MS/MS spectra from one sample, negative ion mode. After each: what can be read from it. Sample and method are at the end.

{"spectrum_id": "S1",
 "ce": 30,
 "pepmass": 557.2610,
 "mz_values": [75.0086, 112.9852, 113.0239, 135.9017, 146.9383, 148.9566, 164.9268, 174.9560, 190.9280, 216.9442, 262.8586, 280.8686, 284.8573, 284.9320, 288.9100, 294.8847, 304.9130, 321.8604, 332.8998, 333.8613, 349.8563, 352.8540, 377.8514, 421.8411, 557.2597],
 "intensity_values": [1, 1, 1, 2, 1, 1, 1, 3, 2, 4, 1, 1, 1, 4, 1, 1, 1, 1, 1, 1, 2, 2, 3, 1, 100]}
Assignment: Low-mass fragments fit 113.0239 C5H5O3-, 75.0086 C2H3O3-.

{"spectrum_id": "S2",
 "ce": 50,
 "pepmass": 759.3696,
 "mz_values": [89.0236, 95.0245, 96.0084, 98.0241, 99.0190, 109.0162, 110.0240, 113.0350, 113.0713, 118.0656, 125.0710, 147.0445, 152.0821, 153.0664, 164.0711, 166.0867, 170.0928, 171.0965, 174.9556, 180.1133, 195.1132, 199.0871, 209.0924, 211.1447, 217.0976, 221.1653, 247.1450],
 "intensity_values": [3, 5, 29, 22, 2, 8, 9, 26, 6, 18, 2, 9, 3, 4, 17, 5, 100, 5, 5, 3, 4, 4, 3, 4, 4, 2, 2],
 "assignment": ["", "C4H3N2O-", "C4H2NO2-", "C4H4NO2-", "", "", "C5H4NO2-", "C4H5N2O2-", "C5H9N2O-", "C8H8N-", "", "C9H7O2-", "", "", "C9H10NO2-", "C9H12NO2-", "C7H12N3O2-", "", "", "", "C10H15N2O2-", "", "", "", "C12H13N2O2-", "", ""]}
Assignment: Ion C35H51N8O11-, likely [M-H]- of C35H52N8O11; structure open.

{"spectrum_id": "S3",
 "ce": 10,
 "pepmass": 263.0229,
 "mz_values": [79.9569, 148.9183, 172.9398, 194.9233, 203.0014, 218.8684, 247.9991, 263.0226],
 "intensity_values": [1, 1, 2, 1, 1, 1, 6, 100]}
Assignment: Likely inorganic or metal-containing ion.

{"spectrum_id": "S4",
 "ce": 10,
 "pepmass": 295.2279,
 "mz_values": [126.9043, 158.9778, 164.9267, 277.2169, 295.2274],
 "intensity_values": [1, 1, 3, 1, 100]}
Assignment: Composition C18H31O3-; not identified further.

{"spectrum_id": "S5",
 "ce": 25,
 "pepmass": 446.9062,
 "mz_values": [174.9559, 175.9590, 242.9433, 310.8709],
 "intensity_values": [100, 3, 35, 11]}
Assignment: Likely inorganic or metal-containing ion. This scan alone may not settle the call.

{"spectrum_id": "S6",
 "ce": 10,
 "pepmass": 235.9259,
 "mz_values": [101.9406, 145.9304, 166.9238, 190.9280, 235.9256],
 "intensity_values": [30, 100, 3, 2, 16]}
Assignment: Likely inorganic or metal-containing ion. This scan alone may not settle the call.

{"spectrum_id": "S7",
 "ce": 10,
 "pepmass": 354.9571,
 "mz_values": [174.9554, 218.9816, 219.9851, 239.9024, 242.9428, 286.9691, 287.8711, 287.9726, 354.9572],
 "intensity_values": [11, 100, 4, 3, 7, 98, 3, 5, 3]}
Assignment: Likely inorganic or metal-containing ion.

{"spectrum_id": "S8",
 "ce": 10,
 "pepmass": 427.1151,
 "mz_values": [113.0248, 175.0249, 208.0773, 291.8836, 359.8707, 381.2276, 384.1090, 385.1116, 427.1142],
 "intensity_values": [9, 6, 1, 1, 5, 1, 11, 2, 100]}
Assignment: Formula candidates: C21H19N2O8- (64% of fragment height). The first would be C21H20N2O8 as [M-H]-. If C21H19N2O8-: fragment formulas: 384.1090 C20H18NO7-, 208.0773 C14H10NO-, 175.0249 C6H7O6-, 113.0248 C5H5O3-. Mass differences fit HNCO to 384.1090.

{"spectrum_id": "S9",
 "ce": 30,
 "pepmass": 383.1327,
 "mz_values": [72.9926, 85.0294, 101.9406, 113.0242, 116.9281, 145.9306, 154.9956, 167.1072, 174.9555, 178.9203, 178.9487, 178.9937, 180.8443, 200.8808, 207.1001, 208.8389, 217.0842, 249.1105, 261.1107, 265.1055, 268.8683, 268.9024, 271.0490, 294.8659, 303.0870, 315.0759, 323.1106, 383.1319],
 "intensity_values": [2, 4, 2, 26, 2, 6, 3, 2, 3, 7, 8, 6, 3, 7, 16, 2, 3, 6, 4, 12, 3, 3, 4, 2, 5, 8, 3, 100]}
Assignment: Mass differences fit C2H4O2 to 323.1106, C6H8O6 to 207.1001. Low-mass fragments fit 113.0242 C5H5O3-, 85.0294 C4H5O2-, 72.9926 C2HO3-.

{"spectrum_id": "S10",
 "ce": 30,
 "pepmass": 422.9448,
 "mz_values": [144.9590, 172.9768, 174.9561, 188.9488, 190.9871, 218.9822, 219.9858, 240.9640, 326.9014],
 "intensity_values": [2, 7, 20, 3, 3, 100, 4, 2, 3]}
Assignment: Likely inorganic or metal-containing ion.

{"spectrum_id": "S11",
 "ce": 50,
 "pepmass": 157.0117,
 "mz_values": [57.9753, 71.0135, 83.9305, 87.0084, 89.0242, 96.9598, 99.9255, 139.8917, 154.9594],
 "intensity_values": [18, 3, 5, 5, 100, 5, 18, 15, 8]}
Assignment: Low-mass fragments fit 89.0242 C3H5O3-, 87.0084 C3H3O3-.

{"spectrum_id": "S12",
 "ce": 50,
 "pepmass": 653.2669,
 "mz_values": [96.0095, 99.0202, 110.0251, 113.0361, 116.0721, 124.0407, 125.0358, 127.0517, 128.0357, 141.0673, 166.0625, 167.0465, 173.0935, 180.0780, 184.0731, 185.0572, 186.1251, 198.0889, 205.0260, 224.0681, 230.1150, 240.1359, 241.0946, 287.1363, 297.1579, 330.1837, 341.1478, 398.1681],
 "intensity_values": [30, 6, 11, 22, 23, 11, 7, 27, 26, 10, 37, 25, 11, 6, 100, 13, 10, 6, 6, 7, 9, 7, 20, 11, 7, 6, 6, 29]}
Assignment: Low-mass fragments fit 141.0673 C6H9N2O2-, 128.0357 C5H6NO3-, 127.0517 C5H7N2O2-, 125.0358 C5H5N2O2-, 124.0407 C6H6NO2-, 116.0721 C5H10NO2-, 110.0251 C5H4NO2-, 99.0202 C3H3N2O2-, 96.0095 C4H2NO2-.

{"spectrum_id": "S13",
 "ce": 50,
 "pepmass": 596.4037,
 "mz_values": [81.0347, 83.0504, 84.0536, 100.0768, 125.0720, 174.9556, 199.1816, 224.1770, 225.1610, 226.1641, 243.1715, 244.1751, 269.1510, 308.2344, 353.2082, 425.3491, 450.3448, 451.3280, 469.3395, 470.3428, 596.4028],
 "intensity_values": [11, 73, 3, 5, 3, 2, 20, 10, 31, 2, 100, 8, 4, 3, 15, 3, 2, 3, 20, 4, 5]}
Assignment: Low-mass fragments fit 83.0504 C5H7O-, 81.0347 C5H5O-.

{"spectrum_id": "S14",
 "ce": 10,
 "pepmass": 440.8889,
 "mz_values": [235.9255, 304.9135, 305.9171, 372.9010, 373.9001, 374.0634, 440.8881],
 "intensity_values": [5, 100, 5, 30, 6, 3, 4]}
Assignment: Likely inorganic or metal-containing ion.

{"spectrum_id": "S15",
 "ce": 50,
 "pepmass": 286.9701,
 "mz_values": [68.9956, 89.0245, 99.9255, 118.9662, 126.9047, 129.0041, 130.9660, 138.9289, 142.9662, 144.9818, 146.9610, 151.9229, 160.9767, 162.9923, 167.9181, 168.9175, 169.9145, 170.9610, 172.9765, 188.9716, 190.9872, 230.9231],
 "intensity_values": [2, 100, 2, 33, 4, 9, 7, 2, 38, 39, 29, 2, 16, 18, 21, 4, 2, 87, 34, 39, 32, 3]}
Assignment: Likely inorganic or metal-containing ion.

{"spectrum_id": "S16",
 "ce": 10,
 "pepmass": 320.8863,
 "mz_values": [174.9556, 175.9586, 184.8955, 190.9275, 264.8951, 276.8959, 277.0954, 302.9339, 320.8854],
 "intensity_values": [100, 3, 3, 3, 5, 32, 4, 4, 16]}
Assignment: Likely inorganic or metal-containing ion.

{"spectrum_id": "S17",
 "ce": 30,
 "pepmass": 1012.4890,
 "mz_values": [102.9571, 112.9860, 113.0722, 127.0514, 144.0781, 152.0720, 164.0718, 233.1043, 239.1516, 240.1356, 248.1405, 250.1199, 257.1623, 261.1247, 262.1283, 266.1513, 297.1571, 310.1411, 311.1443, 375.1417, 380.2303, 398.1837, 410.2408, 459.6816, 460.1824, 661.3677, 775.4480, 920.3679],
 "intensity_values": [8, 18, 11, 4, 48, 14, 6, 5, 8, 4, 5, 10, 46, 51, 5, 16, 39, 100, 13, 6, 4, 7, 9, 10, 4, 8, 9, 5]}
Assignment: Low-mass fragments fit 152.0720 C8H10NO2-, 113.0722 C5H9N2O-.

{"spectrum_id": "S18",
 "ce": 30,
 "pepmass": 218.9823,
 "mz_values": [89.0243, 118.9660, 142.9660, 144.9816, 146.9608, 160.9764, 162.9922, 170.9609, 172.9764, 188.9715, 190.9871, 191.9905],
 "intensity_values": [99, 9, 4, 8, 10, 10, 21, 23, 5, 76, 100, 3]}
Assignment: Likely inorganic or metal-containing ion.

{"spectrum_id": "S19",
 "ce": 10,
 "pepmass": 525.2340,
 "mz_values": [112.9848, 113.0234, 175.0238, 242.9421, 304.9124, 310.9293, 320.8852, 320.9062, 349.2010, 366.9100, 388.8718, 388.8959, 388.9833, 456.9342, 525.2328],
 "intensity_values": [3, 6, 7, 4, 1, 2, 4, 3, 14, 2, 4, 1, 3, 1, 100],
 "assignment": ["", "C5H5O3-", "C6H7O6-", "", "", "", "", "", "C20H29O5-", "", "", "", "", "", "C26H37O11- (precursor)"]}
Assignment: Ion formula probably C26H37O11-.
Ranked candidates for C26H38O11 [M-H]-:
CC12CC(=O)C(OC3OC(C(=O)O)C(O)C(O)C3O)CC1CCC1C2CCC2(C)C1CCC2(O)C(=O)O, p=38%
other, p=62%

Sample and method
Source given for the study: Homo sapiens
Project: Recurrent unidentified spectra of human plasma (consensus spectra)
